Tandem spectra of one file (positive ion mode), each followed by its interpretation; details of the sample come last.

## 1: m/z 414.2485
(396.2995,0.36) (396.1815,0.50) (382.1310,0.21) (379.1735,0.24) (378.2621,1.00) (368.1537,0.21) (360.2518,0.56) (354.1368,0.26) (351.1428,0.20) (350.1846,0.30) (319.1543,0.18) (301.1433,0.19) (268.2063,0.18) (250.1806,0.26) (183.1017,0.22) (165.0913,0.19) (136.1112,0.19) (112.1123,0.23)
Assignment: Ion formula probably C21H36NO7+. This scan alone may not settle the call. RT = 6.2 min

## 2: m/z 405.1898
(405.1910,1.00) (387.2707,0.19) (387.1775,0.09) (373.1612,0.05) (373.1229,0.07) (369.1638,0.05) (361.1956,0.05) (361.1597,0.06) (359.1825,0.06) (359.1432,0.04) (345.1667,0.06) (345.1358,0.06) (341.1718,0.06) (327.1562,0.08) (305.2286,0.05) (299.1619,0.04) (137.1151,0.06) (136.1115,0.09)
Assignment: Composition C22H29O7+; not identified further. This scan alone may not settle the call. RT = 6.6 min

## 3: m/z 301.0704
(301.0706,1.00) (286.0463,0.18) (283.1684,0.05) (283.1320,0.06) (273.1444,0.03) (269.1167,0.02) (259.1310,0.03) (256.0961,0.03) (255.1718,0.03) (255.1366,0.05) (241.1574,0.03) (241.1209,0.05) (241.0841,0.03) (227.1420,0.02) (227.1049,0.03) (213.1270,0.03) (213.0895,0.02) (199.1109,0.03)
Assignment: Composition C16H13O6+; not identified further. RT = 6.3 min

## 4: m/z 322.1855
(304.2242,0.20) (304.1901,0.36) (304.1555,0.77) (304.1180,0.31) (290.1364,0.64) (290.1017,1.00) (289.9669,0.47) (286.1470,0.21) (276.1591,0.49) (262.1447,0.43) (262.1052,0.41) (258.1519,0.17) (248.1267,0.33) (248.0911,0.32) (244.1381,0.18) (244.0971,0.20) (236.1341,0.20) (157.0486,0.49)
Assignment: Ion formula probably C14H28NO7+. This scan alone may not settle the call. RT = 6.1 min

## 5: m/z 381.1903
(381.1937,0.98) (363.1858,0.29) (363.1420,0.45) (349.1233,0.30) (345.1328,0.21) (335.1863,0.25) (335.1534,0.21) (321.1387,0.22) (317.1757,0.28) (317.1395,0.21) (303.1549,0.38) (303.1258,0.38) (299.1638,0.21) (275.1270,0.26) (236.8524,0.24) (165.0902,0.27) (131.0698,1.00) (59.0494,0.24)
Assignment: Composition C20H29O7+; not identified further. This scan alone may not settle the call. RT = 5.8 min

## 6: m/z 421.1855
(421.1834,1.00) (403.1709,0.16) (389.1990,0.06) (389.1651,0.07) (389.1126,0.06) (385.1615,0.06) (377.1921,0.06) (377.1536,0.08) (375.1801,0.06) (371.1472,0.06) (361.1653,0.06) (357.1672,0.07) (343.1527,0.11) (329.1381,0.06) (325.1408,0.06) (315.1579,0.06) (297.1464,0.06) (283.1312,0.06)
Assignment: Fragment formulas: 385.1615 C22H25O6+, 357.1672 C21H25O5+, 343.1527 C20H23O5+, 315.1579 C19H23O4+. Ion C22H29O8+, likely [M+H]+ of C22H28O8; structure open. RT = 6.2 min

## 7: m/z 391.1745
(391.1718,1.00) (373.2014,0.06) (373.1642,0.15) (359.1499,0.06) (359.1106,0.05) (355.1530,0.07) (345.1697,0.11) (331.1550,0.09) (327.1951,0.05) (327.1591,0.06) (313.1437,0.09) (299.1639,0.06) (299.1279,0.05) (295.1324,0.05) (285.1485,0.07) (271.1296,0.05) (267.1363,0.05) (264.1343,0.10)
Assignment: Fragments: 355.1530 C21H23O5+, 295.1324 C19H19O3+, 267.1363 C18H19O2+. Ion C21H27O7+, likely [M+H]+ of C21H26O7; structure open. RT = 6.0 min

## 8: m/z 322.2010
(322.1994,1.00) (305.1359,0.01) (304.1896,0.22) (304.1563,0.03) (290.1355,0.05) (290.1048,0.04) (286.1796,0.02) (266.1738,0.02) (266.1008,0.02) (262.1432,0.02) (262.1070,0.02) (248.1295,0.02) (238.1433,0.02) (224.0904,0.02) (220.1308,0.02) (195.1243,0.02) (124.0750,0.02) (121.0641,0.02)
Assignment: Fragments: 304.1896 C18H26NO3+, 262.1432 C15H20NO3+. Ion formula probably C18H28NO4+. RT = 6.3 min

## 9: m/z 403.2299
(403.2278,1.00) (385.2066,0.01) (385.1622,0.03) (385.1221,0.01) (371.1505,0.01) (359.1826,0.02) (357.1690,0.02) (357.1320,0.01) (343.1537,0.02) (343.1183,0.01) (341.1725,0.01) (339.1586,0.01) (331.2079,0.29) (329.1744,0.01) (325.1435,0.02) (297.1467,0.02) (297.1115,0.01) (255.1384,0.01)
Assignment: Composition C18H36NaO8+; not identified further. This scan alone may not settle the call. RT = 5.9 min

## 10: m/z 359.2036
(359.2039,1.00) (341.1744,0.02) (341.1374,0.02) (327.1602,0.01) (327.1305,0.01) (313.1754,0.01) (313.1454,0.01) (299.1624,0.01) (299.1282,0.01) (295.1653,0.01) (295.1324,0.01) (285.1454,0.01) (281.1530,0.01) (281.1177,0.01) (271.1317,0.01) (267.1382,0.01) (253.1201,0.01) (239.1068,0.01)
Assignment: Likely calcium adduct ion: CaC16H35N2O2S+. RT = 6.3 min

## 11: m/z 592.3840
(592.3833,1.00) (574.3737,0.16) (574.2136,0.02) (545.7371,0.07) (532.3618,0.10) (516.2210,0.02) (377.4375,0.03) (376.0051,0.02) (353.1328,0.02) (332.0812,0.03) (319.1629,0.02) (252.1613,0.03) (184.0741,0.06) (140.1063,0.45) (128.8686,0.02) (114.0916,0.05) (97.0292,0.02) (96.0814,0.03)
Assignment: Ion formula probably C33H54NO8+. This scan alone may not settle the call. RT = 6.0 min

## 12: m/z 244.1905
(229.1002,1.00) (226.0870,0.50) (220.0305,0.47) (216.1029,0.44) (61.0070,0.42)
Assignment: Composition C13H26NO3+; not identified further. This scan alone may not settle the call. RT = 6.4 min

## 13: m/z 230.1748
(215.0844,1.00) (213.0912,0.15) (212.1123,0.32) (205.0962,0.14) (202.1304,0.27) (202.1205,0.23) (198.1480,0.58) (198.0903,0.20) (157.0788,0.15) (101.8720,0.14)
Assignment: Composition C12H24NO3+; not identified further. This scan alone may not settle the call. RT = 6.5 min

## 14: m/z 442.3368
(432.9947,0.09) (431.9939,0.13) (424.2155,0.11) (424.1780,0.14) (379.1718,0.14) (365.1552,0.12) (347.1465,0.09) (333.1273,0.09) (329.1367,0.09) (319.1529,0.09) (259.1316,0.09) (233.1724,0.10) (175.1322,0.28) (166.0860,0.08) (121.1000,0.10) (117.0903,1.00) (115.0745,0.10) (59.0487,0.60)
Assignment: Main product ions: 117.0903 C6H13O2+, 59.0487 C3H7O+. [M+NH4]+ of C21H44O8, probably PPG (7), CC(O)COC(C)COC(C)COC(C)COC(C)COC(C)COC(C)CO. Class: Organooxygen compounds. RT = 6.5 min.
Chance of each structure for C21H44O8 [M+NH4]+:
- PPG (7), CC(O)COC(C)COC(C)COC(C)COC(C)COC(C)COC(C)CO (0.83)
- none of these (0.17)

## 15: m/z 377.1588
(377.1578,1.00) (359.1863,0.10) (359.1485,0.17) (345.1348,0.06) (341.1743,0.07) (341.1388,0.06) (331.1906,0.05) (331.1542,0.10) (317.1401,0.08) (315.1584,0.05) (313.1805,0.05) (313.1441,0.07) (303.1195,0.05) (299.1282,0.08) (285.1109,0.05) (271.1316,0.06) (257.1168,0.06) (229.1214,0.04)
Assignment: Composition C20H25O7+; not identified further. This scan alone may not settle the call. RT = 6.0 min

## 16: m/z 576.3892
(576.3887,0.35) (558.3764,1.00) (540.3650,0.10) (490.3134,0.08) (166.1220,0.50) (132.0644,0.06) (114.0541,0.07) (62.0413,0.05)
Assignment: Ion formula probably C33H54NO7+. RT = 6.0 min

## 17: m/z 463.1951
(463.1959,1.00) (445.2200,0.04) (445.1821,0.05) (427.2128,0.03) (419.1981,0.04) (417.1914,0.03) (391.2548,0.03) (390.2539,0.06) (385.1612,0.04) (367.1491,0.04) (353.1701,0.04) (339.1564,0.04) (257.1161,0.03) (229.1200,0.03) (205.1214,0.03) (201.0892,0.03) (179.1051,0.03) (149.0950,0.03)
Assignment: Ion C24H31O9+, likely [M+H]+ of C24H30O9; structure open. This scan alone may not settle the call. RT = 6.6 min.
Chance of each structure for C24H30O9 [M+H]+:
- COC(=O)C1CC(OC(C)=O)C(=O)C2C1(C)CCC1C(=O)OC(C(O)c3ccco3)CC12C (0.17)
- COC(=O)C1CC(OC(C)=O)C(=O)C2C1(C)CCC1C(=O)OC(c3ccoc3CO)CC12C (0.15)
- Retrocalamin, COC(=O)CC(O)C1(C)CC(=O)C(O)C2(C)C1CCC1(C)C(c3ccoc3)OC(=O)C3OC312 (0.04)
- none of these (0.64)

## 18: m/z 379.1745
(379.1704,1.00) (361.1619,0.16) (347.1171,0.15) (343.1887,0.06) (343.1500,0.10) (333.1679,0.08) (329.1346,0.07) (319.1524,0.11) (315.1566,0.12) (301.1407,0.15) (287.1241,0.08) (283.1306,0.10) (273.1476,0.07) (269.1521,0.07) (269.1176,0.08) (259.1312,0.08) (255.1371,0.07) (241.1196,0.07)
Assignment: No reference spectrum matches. Formula: undetermined. Neutral losses: H2O to 361.1619, CH2O2 to 333.1679, C2H4O2 to 319.1524, CH2O2 + H2O to 315.1566. RT = 6.5 min

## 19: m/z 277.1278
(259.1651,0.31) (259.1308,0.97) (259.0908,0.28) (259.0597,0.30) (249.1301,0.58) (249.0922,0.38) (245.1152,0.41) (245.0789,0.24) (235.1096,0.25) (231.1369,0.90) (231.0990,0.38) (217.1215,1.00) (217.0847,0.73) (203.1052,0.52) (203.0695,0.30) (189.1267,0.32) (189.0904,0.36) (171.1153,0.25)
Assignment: Ion formula probably C12H21O7+. This scan alone may not settle the call. RT = 6.0 min

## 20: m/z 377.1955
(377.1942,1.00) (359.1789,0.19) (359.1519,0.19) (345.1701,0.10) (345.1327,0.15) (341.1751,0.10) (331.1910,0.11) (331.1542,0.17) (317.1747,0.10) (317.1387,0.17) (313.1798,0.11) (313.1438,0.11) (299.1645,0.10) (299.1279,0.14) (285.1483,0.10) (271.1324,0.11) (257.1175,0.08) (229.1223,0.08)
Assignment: Composition C21H29O6+; not identified further. This scan alone may not settle the call. RT = 6.3 min

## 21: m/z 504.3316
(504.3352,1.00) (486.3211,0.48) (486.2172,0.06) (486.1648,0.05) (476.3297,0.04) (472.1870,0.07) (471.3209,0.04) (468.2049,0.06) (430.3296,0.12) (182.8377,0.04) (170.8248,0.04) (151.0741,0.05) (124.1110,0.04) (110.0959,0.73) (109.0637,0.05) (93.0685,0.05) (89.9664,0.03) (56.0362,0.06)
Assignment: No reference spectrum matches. Formula: undetermined. Neutral losses: C2H2O3 to 430.3296. By mass alone: 110.0959 C7H12N+. RT = 6.2 min

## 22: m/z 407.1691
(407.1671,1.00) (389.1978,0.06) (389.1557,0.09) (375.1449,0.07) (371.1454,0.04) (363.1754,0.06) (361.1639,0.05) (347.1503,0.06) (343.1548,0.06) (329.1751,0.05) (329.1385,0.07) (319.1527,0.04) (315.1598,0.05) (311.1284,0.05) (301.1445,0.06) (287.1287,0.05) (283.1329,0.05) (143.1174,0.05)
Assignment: Assigned ions: 361.1639 C20H25O6+, 319.1527 C18H23O5+. Ion formula probably C21H27O8+. RT = 6.0 min

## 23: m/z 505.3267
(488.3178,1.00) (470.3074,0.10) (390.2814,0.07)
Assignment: Composition C28H45N2O6+; not identified further. This scan alone may not settle the call. Much of the strong signal is not assigned to this ion. RT = 6.2 min

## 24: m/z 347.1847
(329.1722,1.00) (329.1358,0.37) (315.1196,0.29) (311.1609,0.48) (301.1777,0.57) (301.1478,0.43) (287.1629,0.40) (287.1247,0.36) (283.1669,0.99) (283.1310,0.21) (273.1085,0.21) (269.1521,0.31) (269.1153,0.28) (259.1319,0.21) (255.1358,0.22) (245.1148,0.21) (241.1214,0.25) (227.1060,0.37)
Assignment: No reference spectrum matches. Formula: undetermined. Neutral losses: H2O to 329.1722, CH2O2 to 301.1777, C2H4O2 to 287.1629, CH2O2 + H2O to 283.1669. RT = 6.5 min

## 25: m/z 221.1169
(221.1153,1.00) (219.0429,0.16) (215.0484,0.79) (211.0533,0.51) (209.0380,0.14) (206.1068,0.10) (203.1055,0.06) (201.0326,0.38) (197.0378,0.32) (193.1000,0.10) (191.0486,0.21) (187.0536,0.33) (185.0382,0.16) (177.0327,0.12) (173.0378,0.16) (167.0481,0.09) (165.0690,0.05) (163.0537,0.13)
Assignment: Composition C13H17O3+; not identified further. This scan alone may not settle the call. RT = 5.8 min

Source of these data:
Source given for the study: environmental samples
Acquired on: LTQ Orbitrap Elite
Material: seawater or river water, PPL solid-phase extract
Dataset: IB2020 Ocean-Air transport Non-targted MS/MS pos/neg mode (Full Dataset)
